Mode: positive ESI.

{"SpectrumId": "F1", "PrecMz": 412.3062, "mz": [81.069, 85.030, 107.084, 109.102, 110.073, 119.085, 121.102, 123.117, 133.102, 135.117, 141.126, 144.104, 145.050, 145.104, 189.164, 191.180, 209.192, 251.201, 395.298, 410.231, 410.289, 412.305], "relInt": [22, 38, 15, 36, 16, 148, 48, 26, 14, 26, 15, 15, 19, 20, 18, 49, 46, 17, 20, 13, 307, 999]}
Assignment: Ion formula probably C23H42NO5+. This scan alone may not settle the call. (p = 0.83). It comes off at 6.3 min.
Candidates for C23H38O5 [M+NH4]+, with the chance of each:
  13% Gemeprost, CCCCC(C)(C)C(O)C=CC1C(O)CC(=O)C1CCCCC=CC(=O)OC
  3% CCC(C)C(=O)OC1CC(C)C2(C)CC(C)C(CCC3CC(O)CC(=O)O3)C12
  84% other
Assigned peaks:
  81.069 = C6H9+
  85.030 = C4H5O2+
  107.084 = C8H11+
  109.102 = C8H13+
  119.085 = C9H11+
  121.102 = C9H13+
  123.117 = C9H15+
  133.102 = C10H13+
  135.117 = C10H15+
  141.126 = C9H17O+
  145.050 = C6H9O4+
  189.164 = C14H21+
  191.180 = C14H23+
  209.192 = C14H25O+
  251.201 = C16H27O2+
  412.305 = C23H42NO5+ precursor

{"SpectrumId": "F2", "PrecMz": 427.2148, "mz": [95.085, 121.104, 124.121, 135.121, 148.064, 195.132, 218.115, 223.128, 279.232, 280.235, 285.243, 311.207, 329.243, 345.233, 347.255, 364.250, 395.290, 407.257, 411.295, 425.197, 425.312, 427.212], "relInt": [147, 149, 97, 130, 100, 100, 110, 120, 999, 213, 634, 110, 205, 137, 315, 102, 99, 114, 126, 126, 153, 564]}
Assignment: Ion formula probably C20H36NaO6S+. This scan alone may not settle the call. (p = 0.67). It comes off at 6.3 min.
Assigned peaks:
  95.085 = C7H11+
  223.128 = C11H20NaO3+
  285.243 = C17H33O3+
  329.243 = C20H34NaO2+
  347.255 = C20H36NaO3+
  427.212 = C20H36NaO6S+ precursor

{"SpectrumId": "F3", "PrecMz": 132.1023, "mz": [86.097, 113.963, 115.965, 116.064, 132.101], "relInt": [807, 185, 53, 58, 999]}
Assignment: Tentatively Leucine, CC(C)CC(N)C(=O)O or a related isomer (C6H13NO2, [M+H]+). Likely class: Carboxylic acids and derivatives. (p = 0.55). It comes off at 6.3 min.
Candidates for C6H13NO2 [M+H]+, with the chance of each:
  55% Leucine, CC(C)CC(N)C(=O)O
  6% Isoleucine, CCC(C)C(N)C(=O)O
  39% other
Assigned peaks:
  86.097 = C5H12N+
  132.101 = C6H14NO2+ precursor

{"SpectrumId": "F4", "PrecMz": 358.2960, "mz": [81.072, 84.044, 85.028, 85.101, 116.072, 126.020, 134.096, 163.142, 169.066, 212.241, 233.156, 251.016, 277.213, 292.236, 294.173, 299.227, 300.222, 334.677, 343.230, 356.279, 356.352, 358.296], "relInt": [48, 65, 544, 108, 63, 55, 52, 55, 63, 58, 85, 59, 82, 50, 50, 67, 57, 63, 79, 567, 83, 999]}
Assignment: Ion formula probably C20H40NO4+. It comes off at 6.4 min.

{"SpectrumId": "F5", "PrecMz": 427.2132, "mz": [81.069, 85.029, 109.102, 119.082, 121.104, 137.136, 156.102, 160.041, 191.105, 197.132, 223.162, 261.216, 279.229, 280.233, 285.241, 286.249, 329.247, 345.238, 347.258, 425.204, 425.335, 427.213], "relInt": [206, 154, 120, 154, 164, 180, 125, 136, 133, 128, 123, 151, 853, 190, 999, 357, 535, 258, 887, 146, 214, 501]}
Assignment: Ion formula probably C20H36NaO6S+. This scan alone may not settle the call. (p = 0.70). It comes off at 6.4 min.
Assigned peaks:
  85.029 = C4H5O2+
  109.102 = C8H13+
  261.216 = C16H30NaO+
  285.241 = C17H33O3+
  329.247 = C20H34NaO2+
  345.238 = C20H34NaO3+
  347.258 = C20H36NaO3+
  427.213 = C20H36NaO6S+ precursor

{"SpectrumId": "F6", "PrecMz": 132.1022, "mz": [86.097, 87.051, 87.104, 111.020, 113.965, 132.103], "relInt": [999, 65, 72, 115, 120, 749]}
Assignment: Tentatively Leucine, CC(C)CC(N)C(=O)O or a related isomer (C6H13NO2, [M+H]+). (p = 0.61). It comes off at 6.4 min.
Candidates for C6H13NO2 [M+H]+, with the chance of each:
  61% Leucine, CC(C)CC(N)C(=O)O
  7% Isoleucine, CCC(C)C(N)C(=O)O
  32% other
Assigned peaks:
  86.097 = C5H12N+
  132.103 = C6H14NO2+ precursor

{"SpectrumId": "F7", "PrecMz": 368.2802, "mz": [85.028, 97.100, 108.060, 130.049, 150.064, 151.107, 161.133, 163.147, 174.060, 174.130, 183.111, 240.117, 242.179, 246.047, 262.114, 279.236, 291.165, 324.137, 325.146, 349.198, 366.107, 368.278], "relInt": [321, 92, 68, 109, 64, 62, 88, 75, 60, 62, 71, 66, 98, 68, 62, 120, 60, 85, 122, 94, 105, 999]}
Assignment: Ion formula probably C21H38NO4+. It comes off at 6.4 min.

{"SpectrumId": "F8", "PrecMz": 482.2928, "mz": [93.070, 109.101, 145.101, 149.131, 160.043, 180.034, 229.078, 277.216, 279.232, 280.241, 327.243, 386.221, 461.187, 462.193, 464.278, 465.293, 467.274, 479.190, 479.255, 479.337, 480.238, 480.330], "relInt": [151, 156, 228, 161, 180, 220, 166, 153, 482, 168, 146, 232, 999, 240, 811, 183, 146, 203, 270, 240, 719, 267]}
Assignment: Losses from the precursor: H2O to 464.278. Fragments with one fitting formula: 109.101 C8H13+. It comes off at 6.4 min.

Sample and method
Source: Mus musculus
MS platform: maXis
Preparation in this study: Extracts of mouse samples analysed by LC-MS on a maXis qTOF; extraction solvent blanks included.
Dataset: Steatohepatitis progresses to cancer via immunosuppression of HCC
Tags: HCC, NAFLD, NASH
